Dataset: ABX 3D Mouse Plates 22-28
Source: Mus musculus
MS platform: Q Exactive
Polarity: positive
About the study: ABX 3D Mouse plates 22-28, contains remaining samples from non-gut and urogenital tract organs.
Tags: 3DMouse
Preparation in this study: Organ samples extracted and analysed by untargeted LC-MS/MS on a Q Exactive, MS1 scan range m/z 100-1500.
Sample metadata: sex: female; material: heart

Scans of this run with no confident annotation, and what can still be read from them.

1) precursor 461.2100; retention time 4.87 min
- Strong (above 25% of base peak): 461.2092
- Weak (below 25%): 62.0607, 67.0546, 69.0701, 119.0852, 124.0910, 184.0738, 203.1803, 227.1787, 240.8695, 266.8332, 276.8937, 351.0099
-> Fragments with one fitting formula: 119.0852 C9H11+, 69.0701 C5H9+, 67.0546 C5H7+, 62.0607 C2H8NO+. Ranked ion formulas (unconfirmed): C24H33N2O5S+ 0.44; C27H30ClN4O+ 0.15.

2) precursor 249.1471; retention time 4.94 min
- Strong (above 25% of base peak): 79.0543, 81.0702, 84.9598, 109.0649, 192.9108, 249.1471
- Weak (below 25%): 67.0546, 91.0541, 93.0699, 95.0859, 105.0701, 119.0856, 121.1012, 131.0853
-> Ion formula probably C13H22NaO3+. Another ion of the same compound would help confirm this. Confidence 0.56.
Assigned peaks: 67.0546 C5H7+; 79.0543 C6H7+; 81.0702 C6H9+; 91.0541 C7H7+; 93.0699 C7H9+; 95.0859 C7H11+; 105.0701 C8H9+; 109.0649 C7H9O+; 119.0856 C9H11+; 121.1012 C9H13+; 131.0853 C10H11+; 249.1471 C13H22NaO3+ (precursor)

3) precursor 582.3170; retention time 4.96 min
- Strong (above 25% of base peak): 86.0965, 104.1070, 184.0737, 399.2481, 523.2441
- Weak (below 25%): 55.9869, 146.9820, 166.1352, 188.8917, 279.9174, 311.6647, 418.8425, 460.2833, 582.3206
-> Ion formula probably C30H49NO8P+. Class: Glycerophospholipids. Confidence 0.76.
Assigned peaks: 86.0965 C5H12N+; 104.1070 C5H14NO+; 184.0737 C5H15NO4P+; 523.2441 C27H40O8P+ (C3H9N lost); 582.3206 C30H49NO8P+ (precursor)
